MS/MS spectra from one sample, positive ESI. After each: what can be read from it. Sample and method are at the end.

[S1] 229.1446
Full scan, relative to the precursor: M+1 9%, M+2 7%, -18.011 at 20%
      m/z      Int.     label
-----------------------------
  81.0707         9   C6H9+
  83.0864         6  C6H11+
  95.0863         9  C7H11+
 109.0655         5  C7H9O+
 109.1020       100  C8H13+
 111.0812         6 C7H11O+
 119.0857        10  C9H11+
 123.0814        10 C8H11O+
 137.0604        14
 137.0964         8 C9H13O+
 147.1172         5 C11H15+
 151.0765         7 C9H11O2+
 155.1069        16
 165.1284         4 C11H17O+
 169.0867         6 C9H13O3+
 173.1181        50 C9H17O3+
 187.0966         5
 229.1441        90 C12H21O4+ precursor
Which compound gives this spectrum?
C12H21O4+; most likely C12H20O4 as [M+H]+. No structure assigned. It comes off at 11.1 min. Energy setting: 25.

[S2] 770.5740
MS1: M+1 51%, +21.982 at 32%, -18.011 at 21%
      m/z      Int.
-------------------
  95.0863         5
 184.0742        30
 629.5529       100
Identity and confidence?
Composition C43H81NO8P+; not identified further. It comes off at 11.0 min. Energy setting: 25.

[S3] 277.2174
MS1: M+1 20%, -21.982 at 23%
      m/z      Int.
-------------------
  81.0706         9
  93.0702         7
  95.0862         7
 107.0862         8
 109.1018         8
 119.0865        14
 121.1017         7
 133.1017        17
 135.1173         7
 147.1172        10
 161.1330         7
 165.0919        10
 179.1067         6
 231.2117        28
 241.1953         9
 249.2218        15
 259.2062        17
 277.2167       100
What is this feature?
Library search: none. No formula scored well. Mass differences fit CH2O2 to 231.2117. By mass alone: 133.1017 C10H13+, 121.1017 C9H13+, 119.0865 C9H11+, 109.1018 C8H13+, 107.0862 C8H11+, 95.0862 C7H11+, 93.0702 C7H9+, 81.0706 C6H9+. It comes off at 11.0 min. Energy setting: 25.

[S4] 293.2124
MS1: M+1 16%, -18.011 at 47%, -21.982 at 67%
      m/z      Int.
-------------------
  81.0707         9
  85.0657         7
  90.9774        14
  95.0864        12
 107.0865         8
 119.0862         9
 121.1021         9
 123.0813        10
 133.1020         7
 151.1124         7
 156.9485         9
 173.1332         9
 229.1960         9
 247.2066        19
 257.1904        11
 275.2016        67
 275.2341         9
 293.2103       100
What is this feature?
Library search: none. No formula scored well. Mass differences fit H2O to 275.2016, CH2O2 to 247.2066, CH2O2 + H2O to 229.1960. By mass alone: 133.1020 C10H13+, 123.0813 C8H11O+, 121.1021 C9H13+, 119.0862 C9H11+, 107.0865 C8H11+, 95.0864 C7H11+, 85.0657 C5H9O+, 81.0707 C6H9+. It comes off at 11.0 min. Energy setting: 25.

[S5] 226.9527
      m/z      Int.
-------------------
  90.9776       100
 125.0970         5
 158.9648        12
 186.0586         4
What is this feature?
Reads as salt cluster ion (C3HO4F3Na3+). The spectrum may be mixed. It comes off at 11.1 min. Energy setting: 25.

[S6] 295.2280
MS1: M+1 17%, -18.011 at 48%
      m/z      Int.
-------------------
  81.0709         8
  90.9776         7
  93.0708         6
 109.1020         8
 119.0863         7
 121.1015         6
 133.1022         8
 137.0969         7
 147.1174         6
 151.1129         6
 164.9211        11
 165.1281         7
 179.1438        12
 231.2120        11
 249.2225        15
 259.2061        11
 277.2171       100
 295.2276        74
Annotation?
Composition C18H31O3+; not identified further. It comes off at 11.0 min. Energy setting: 25.

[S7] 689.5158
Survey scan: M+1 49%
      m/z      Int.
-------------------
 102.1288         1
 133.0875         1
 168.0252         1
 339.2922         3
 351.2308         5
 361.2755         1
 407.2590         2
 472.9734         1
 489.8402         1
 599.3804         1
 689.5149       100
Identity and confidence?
Ion formula probably C43H70NaO5+. This scan alone may not settle the call. It comes off at 11.0 min. Energy setting: 25.

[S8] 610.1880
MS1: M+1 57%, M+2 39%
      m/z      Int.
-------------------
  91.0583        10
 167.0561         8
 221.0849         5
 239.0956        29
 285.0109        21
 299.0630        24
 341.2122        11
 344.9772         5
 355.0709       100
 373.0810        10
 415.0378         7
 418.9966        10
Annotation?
Reads as siloxane background ion. It comes off at 11.0 min. Energy setting: 25.

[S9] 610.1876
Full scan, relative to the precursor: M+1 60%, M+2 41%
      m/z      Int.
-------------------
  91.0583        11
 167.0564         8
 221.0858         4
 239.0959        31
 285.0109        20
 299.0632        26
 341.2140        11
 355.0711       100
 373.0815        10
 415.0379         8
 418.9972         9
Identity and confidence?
Reads as siloxane background ion. It comes off at 11.1 min. Energy setting: 25.

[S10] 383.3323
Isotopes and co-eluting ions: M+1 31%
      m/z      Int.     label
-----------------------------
  81.0707         3   C6H9+
  90.9776         1
  95.0864         1  C7H11+
 109.1019         1  C8H13+
 111.1177         1  C8H15+
 121.1023         1  C9H13+
 157.1016         1 C12H13+
 226.7817         1
 247.2429         1
 305.2488         1
 341.2698         1
 365.3232         1 C27H41+
 383.3321       100 C27H43O+ precursor
What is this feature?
C27H43O+; most likely C27H42O as [M+H]+. No structure assigned. Likely class: Steroids and steroid derivatives. It comes off at 11.1 min. Energy setting: 25.
Ranked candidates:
- 3,5-cholestadien-7-one, CC(C)CCCC(C)C1CCC2C3C(=O)C=C4C=CCCC4(C)C3CCC12C as [M+H]+: 0.51
- CC(C)CCCC(C)C1CCC2C3=CC=C4CC(=O)CCC4(C)C3CCC21C as [M+H]+: 0.13
- 7-Oxocholesterol, CC(C)CCCC(C)C1CCC2C3C(=O)C=C4CC(O)CCC4(C)C3CCC12C as [M+H-H2O]+: 0.04
- CC(C)CCCC(C)C1CCC2C3C(C=O)=C4C=CCCC4(C)C3CCC12C as [M+H]+: 0.04
- none of these: 0.28

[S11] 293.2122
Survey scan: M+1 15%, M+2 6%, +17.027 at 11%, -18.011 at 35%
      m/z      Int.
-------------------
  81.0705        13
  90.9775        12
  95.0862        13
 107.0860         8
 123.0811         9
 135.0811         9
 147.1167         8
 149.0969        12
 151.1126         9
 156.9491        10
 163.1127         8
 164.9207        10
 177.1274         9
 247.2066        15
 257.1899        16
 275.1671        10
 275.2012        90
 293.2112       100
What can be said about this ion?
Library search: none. No formula scored well. Mass differences fit CH2O2 to 247.2066. By mass alone: 163.1127 C11H15O+, 151.1126 C10H15O+, 149.0969 C10H13O+, 123.0811 C8H11O+, 107.0860 C8H11+, 95.0862 C7H11+, 81.0705 C6H9+. It comes off at 11.1 min. Energy setting: 25.

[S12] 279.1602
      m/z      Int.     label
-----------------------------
  80.9488        10
  81.0708        11   C6H9+
  95.0864        13  C7H11+
 107.0865         5  C8H11+
 109.1021         7  C8H13+
 121.1021         7  C9H13+
 123.1176         6  C9H15+
 135.1175         5 C10H15+
 149.0241       100 C8H5O3+
 243.2117         5
 261.2221         9
Annotation?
C16H23O4+; most likely C16H22O4 as [M+H]+. No structure assigned. Likely class: Benzene and substituted derivatives. The spectrum may be mixed. It comes off at 11.1 min. Energy setting: 25.
Ranked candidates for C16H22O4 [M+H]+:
- Dibutyl phthalate, CCCCOC(=O)c1ccccc1C(=O)OCCCC: 0.20
- Di-tert-butyl phthalate, CC(C)(C)OC(=O)c1ccccc1C(=O)OC(C)(C)C: 0.06
- Diisobutyl phthalate, CC(C)COC(=O)c1ccccc1C(=O)OCC(C)C: 0.05
- di-sec-butyl phthalate, CCC(C)OC(=O)c1ccccc1C(=O)OC(C)CC: 0.05
- Octyl hydrogen phthalate, CCCCCCCCOC(=O)c1ccccc1C(=O)O: 0.04
- none of these: 0.60

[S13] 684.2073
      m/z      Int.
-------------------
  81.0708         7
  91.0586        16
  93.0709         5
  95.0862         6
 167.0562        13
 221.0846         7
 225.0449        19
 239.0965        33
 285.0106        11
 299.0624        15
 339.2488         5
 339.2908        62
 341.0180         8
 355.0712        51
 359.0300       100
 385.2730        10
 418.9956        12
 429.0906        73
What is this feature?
Reads as siloxane background ion. The spectrum may be mixed. It comes off at 11.0 min. Energy setting: 25.

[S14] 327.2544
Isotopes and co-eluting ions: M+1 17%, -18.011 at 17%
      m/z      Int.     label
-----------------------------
  81.0708        27   C6H9+
  83.0865        15  C6H11+
  95.0865        35  C7H11+
  97.1024        15  C7H13+
  98.9850        59
 109.1021        23  C8H13+
 111.1178        12  C8H15+
 121.1019        11  C9H13+
 123.1178        17  C9H15+
 137.1333        12 C10H17+
 151.1491        12 C11H19+
 174.9920        17
 217.1964        24 C16H25+
 225.2218        14
 235.2071        14 C16H27O+
 271.2273        33
 295.2272        13
 327.2540       100 C19H35O4+ precursor
Best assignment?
Composition C19H35O4+; not identified further. This scan alone may not settle the call. It comes off at 11.1 min. Energy setting: 25.

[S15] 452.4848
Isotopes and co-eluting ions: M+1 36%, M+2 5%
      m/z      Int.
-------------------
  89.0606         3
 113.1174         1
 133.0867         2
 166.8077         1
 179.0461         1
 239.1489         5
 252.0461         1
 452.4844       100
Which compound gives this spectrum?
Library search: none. No formula scored well. By mass alone: 133.0867 C6H13O3+, 89.0606 C4H9O2+. It comes off at 11.0 min. Energy setting: 25.

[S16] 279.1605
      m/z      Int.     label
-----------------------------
  80.9488        10
  81.0708        10   C6H9+
  95.0865        11  C7H11+
 107.0865         5  C8H11+
 109.1019         7  C8H13+
 121.1020         7  C9H13+
 123.1175         5  C9H15+
 135.1174         4 C10H15+
 149.0240       100 C8H5O3+
 243.2125         5
 261.2221         7
Annotation?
C16H23O4+; most likely C16H22O4 as [M+H]+. No structure assigned. Likely class: Benzene and substituted derivatives. The spectrum may be mixed. It comes off at 11.0 min. Energy setting: 25.
Ranked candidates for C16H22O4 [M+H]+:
- Dibutyl phthalate, CCCCOC(=O)c1ccccc1C(=O)OCCCC: 0.30
- Diisobutyl phthalate, CC(C)COC(=O)c1ccccc1C(=O)OCC(C)C: 0.06
- di-sec-butyl phthalate, CCC(C)OC(=O)c1ccccc1C(=O)OC(C)CC: 0.04
- bis(2-methylpropyl) benzene-1,4-dicarboxylate, CC(C)COC(=O)c1ccc(C(=O)OCC(C)C)cc1: 0.04
- Di-tert-butyl phthalate, CC(C)(C)OC(=O)c1ccccc1C(=O)OC(C)(C)C: 0.03
- none of these: 0.53

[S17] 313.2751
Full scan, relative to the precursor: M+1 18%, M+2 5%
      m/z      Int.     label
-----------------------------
  81.0708        21   C6H9+
  83.0863        11  C6H11+
  85.1018        11  C6H13+
  90.9777        10
  95.0863        27  C7H11+
  97.1021        17  C7H13+
 107.0862         7  C8H11+
 109.1020        20  C8H13+
 121.1015         8  C9H13+
 123.1174        11  C9H15+
 135.1172         7 C10H15+
 217.1956        12
 225.2218         7
 235.2075        15 C16H27O+
 271.2271        43
 277.2164        14
 295.2283        23
 313.2746       100 C19H37O3+ precursor
Annotation?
Composition C19H37O3+; not identified further. Possibly formed in the source. It comes off at 11.0 min. Energy setting: 25.

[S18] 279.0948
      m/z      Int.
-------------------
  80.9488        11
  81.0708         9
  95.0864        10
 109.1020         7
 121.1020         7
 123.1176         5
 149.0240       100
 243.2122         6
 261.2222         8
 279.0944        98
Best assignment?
Ion formula probably C18H16OP+. This scan alone may not settle the call. The spectrum may be mixed. It comes off at 11.0 min. Energy setting: 25.

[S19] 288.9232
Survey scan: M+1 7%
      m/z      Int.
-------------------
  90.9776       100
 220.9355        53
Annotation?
Reads as inorganic or metal-containing ion. It comes off at 11.1 min. Energy setting: 25.

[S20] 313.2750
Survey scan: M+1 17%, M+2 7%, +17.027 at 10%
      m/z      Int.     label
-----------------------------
  81.0708        25   C6H9+
  83.0866        14  C6H11+
  85.1026        12  C6H13+
  90.9774         9
  95.0865        27  C7H11+
  97.1020        19  C7H13+
 109.1019        27  C8H13+
 111.1176        10  C8H15+
 121.1019        11  C9H13+
 123.1179        15  C9H15+
 137.1334        14 C10H17+
 147.1178        10 C11H15+
 217.1951        14
 235.2071        12 C16H27O+
 271.2274        59
 277.2158        22
 295.2285        21
 313.2745       100 C19H37O3+ precursor
Best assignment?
Composition C19H37O3+; not identified further. It comes off at 11.1 min. Energy setting: 25.

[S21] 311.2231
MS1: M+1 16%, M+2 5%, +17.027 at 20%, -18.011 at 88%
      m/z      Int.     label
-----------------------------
  81.0709        43   C6H9+
  83.0865        19  C6H11+
  95.0867        45  C7H11+
 107.0864        25  C8H11+
 109.1021        35  C8H13+
 121.1017        21  C9H13+
 123.1177        25  C9H15+
 135.1176        22 C10H15+
 137.1335        20 C10H17+
 141.1281        18 C9H17O+
 142.9392        22
 164.9212        62
 247.2070        29 C17H27O+
 265.2187        19 C17H29O2+
 275.2011       100
 279.2303        38
 293.2116        89
 311.2217        26 C18H31O4+ precursor
Identity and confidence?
Composition C18H31O4+; not identified further. It comes off at 11.0 min. Energy setting: 25.

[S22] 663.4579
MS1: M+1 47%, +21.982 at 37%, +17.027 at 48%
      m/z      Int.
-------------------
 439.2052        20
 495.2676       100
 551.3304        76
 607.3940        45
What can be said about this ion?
[M+H]+ of C42H63O4P; best candidate, uncertain: Tris(2,4-di-tert-butylphenyl)phosphate, CC(C)(C)c1ccc(OP(=O)(Oc2ccc(C(C)(C)C)cc2C(C)(C)C)Oc2ccc(C(C)(C)C)cc2C(C)(C)C)c(C(C)(C)C)c1. It comes off at 11.0 min. Energy setting: 25.

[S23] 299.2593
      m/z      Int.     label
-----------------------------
  81.0707        74   C6H9+
  83.0864        86  C6H11+
  93.0706        37   C7H9+
  95.0863       100  C7H11+
  97.1020        77  C7H13+
 109.1022        72  C8H13+
 111.1178        46  C8H15+
 123.0812        41 C8H11O+
 123.1176        50  C9H15+
 133.1015        35 C10H13+
 141.1283        42 C9H17O+
 147.1176        35 C11H15+
 161.1328        37 C12H17+
 175.1498        47
 245.2269        80
 257.1763        84
 263.2381        60 C18H31O+
 299.2587        38 C18H35O3+ precursor
Which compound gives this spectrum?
C18H35O3+; most likely C18H34O3 as [M+H]+. No structure assigned. The spectrum may be mixed. It comes off at 11.0 min. Energy setting: 25.
Ranked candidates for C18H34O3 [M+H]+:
- FA 18:1+1O, CCCCCCCCC1OC1CCCCCCCC(=O)O: 0.11
- 10-Oxooctadecanoic acid, CCCCCCCCC(=O)CCCCCCCCC(=O)O: 0.05
- 12-Oxooctadecanoic acid, CCCCCCC(=O)CCCCCCCCCCC(=O)O: 0.04
- none of these: 0.80

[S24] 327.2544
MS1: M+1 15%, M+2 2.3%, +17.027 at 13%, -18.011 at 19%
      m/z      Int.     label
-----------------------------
  81.0710        23   C6H9+
  83.0864        20  C6H11+
  95.0864        37  C7H11+
  97.1022        21  C7H13+
  98.9851        55
 109.1020        31  C8H13+
 111.1177        12  C8H15+
 123.1175        15  C9H15+
 135.1177        11 C10H15+
 174.9930        15
 207.2117        12 C15H27+
 217.1963        18 C16H25+
 225.2217        11
 235.2066        15 C16H27O+
 253.2158        12
 271.2278        29
 295.2293        17 C18H31O3+
 327.2544       100 C19H35O4+ precursor
Best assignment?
Composition C19H35O4+; not identified further. This scan alone may not settle the call. It comes off at 11.0 min. Energy setting: 25.

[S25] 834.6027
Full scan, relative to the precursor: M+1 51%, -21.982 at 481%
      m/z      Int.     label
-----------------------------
  86.0973        17 C5H12N+
 146.9825        31 C2H5NaO4P+
 184.0743        36
 207.9992         6 C3H8NNaO6P+
 341.3066         6 C21H41O3+
 629.5576        10
 649.5126         4
 651.5358       100
 747.4954         4
 775.5282        43 C43H77NaO8P+
 834.6036        51 C46H86NNaO8P+ precursor
Identity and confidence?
Ion formula probably C46H86NNaO8P+. Likely class: Glycerophospholipids. It comes off at 11.1 min. Energy setting: 25.

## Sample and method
Sample origin: Mus musculus
Acquired on: Thermo Q Exactive Plus Orbitrap
Study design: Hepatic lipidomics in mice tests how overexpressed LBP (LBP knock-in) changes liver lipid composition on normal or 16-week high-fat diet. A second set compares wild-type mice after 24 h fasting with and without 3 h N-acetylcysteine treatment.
Sample metadata: method: positive mode, reversed phase C18; treatment: normal diet; time: 16 weeks; material: liver; genotype: LBP overexpression knock-in (LBP KI/KI)
Dataset: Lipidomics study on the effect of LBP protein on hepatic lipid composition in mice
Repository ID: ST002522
